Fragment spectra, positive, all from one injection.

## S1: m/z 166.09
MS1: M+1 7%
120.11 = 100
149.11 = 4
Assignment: Best ion formula, uncertain: C9H12NO2+. A better scan would help confirm this. tR 860 s. Collision energy 35.

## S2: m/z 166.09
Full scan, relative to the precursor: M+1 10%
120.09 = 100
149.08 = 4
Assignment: Composition C9H12NO2+; not identified further. A better scan would help confirm this. tR 862 s. Collision energy 35.

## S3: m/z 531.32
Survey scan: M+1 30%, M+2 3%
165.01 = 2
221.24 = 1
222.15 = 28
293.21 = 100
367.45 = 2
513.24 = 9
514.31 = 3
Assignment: Tentatively Kukoamine A, O=C(CCc1ccc(O)c(O)c1)NCCCNCCCCNCCCNC(=O)CCc1ccc(O)c(O)c1 (C28H42N4O6, [M+H]+). A better scan would help confirm this. Estimated probability 0.57. tR 868 s. Collision energy 35.
Ranked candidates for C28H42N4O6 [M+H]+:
Kukoamine A, O=C(CCc1ccc(O)c(O)c1)NCCCNCCCCNCCCNC(=O)CCc1ccc(O)c(O)c1, p=57%
Kukoamine B, NCCCN(CCCCNCCCNC(=O)CCc1ccc(O)c(O)c1)C(=O)CCc1ccc(O)c(O)c1, p=4%
Kukoamine C, NCCCN(CCCCN(CCCN)C(=O)CCc1ccc(O)c(O)c1)C(=O)CCc1ccc(O)c(O)c1, p=3%
not listed, p=36%

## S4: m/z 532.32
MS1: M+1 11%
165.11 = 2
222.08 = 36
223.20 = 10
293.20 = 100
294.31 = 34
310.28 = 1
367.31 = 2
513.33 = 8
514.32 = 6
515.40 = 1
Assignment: Tentatively Kukoamine A, O=C(CCc1ccc(O)c(O)c1)NCCCNCCCCNCCCNC(=O)CCc1ccc(O)c(O)c1 (C28H42N4O6, [M+H]+). What was isolated is the M+1 isotope of that ion. Estimated probability 0.56. tR 868 s. Collision energy 35.

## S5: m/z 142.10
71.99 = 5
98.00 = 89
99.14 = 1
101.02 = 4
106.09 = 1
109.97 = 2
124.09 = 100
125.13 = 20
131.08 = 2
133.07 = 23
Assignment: Best ion formula, uncertain: C6H12N3O+. A better scan would help confirm this. tR 881 s. Collision energy 35.

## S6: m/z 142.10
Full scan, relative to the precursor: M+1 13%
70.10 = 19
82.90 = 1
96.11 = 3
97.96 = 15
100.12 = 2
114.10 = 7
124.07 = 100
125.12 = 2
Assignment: Composition C6H12N3O+; not identified further. A better scan would help confirm this. tR 908 s. Collision energy 35.

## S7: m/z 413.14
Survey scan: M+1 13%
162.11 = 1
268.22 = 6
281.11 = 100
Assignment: Tentatively N6-Threonylcarbamoyladenosine, CC(O)C(NC(=O)Nc1ncnc2c1ncn2C1OC(CO)C(O)C1O)C(=O)O (C15H20N6O8, [M+H]+). A better scan would help confirm this. Estimated probability 0.55. tR 951 s. Collision energy 35.
Ranked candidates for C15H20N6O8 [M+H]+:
N6-Threonylcarbamoyladenosine, CC(O)C(NC(=O)Nc1ncnc2c1ncn2C1OC(CO)C(O)C1O)C(=O)O, p=55%
not listed, p=45%

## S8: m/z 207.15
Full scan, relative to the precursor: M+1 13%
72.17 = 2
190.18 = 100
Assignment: Composition C12H19N2O+; not identified further. A better scan would help confirm this. tR 993 s. Collision energy 35.

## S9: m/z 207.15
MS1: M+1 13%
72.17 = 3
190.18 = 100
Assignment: Composition C12H19N2O+; not identified further. A better scan would help confirm this. tR 994 s. Collision energy 35.

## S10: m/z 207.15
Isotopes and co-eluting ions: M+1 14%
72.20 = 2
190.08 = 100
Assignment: Composition C12H19N2O+; not identified further. A better scan would help confirm this. tR 996 s. Collision energy 35.

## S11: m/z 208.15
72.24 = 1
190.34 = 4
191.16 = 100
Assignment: Best ion formula, uncertain: C12H19N2O+. What was isolated is the M+1 isotope of that ion. tR 997 s. Collision energy 35.

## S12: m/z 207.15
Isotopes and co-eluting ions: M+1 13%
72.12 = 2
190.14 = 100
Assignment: Composition C12H19N2O+; not identified further. A better scan would help confirm this. tR 998 s. Collision energy 35.

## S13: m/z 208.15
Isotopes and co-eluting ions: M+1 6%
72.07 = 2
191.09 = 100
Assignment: Composition C12H19N2O+; not identified further. What was isolated is the M+1 isotope of that ion. tR 998 s. Collision energy 35.

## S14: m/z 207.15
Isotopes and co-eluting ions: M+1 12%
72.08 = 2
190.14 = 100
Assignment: Composition C12H19N2O+; not identified further. A better scan would help confirm this. tR 1000 s. Collision energy 35.

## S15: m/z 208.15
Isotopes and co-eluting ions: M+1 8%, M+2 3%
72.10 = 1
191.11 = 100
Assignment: Best ion formula, uncertain: C12H19N2O+. What was isolated is the M+1 isotope of that ion. tR 1000 s. Collision energy 35.

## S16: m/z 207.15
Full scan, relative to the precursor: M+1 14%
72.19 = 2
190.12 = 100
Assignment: Composition C12H19N2O+; not identified further. A better scan would help confirm this. tR 1001 s. Collision energy 35.

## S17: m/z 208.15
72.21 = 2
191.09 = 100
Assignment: Best ion formula, uncertain: C12H19N2O+. What was isolated is the M+1 isotope of that ion. tR 1002 s. Collision energy 35.

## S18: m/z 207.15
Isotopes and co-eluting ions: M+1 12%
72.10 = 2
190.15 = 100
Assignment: Composition C12H19N2O+; not identified further. A better scan would help confirm this. Estimated probability 0.91. tR 1003 s. Collision energy 35.
Ranked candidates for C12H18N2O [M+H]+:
1-(4-morpholin-4-ylphenyl)ethanamine, CC(N)c1ccc(N2CCOCC2)cc1, p=15%
3-(1-aminoethyl)-1-methyl-5,6,7,8-tetrahydroquinolin-2-one, CC(N)c1cc2c(n(C)c1=O)CCCC2, p=5%
not listed, p=80%

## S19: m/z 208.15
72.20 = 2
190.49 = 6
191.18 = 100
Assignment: Best ion formula, uncertain: C12H19N2O+. What was isolated is the M+1 isotope of that ion. tR 1003 s. Collision energy 35.

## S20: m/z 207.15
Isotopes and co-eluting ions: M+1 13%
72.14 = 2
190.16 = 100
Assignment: Composition C12H19N2O+; not identified further. A better scan would help confirm this. tR 1005 s. Collision energy 35.

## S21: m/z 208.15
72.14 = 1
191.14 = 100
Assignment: Best ion formula, uncertain: C12H19N2O+. What was isolated is the M+1 isotope of that ion. tR 1006 s. Collision energy 35.

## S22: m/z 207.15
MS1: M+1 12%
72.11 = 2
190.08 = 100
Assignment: Composition C12H19N2O+; not identified further. A better scan would help confirm this. tR 1007 s. Collision energy 35.

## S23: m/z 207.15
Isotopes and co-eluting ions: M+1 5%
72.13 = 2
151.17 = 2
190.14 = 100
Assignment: Composition C12H19N2O+; not identified further. A better scan would help confirm this. tR 1009 s. Collision energy 35.

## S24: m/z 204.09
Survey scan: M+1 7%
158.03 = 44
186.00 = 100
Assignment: Best ion formula, uncertain: C8H14NO5+. A better scan would help confirm this. tR 1010 s. Collision energy 35.

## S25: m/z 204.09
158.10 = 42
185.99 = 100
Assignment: Best ion formula, uncertain: C8H14NO5+. A better scan would help confirm this. tR 1011 s. Collision energy 35.

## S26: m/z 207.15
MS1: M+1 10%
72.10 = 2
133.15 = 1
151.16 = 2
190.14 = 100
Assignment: Best ion formula, uncertain: C12H19N2O+. A better scan would help confirm this. tR 1011 s. Collision energy 35.

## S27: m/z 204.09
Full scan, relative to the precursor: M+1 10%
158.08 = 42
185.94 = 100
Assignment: Best ion formula, uncertain: C8H14NO5+. A better scan would help confirm this. tR 1012 s. Collision energy 35.

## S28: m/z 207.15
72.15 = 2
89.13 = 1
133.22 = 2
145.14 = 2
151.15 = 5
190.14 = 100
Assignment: Best ion formula, uncertain: C12H19N2O+. A better scan would help confirm this. tR 1013 s. Collision energy 35.

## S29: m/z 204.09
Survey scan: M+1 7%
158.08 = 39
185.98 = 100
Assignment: Best ion formula, uncertain: C8H14NO5+. A better scan would help confirm this. tR 1014 s. Collision energy 35.

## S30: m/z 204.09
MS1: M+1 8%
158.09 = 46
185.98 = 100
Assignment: Best ion formula, uncertain: C8H14NO5+. A better scan would help confirm this. tR 1015 s. Collision energy 35.

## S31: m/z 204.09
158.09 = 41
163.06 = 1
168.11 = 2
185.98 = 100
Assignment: Best ion formula, uncertain: C8H14NO5+. A better scan would help confirm this. tR 1017 s. Collision energy 35.

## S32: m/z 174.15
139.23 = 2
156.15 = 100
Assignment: Best ion formula, uncertain: C9H20NO2+. A better scan would help confirm this. tR 1024 s. Collision energy 35.

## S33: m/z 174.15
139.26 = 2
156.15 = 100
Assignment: Best ion formula, uncertain: C9H20NO2+. A better scan would help confirm this. tR 1026 s. Collision energy 35.

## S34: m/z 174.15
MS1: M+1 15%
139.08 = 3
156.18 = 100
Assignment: Best ion formula, uncertain: C9H20NO2+. A better scan would help confirm this. tR 1028 s. Collision energy 35.

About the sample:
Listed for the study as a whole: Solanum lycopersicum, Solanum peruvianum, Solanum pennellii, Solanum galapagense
Mass spectrometer: LTQ-FT (Thermo Fisher Scientific)
Sample metadata: cultivar: LA0372; organism: Solanum peruvianum; tissue: fruit
Title: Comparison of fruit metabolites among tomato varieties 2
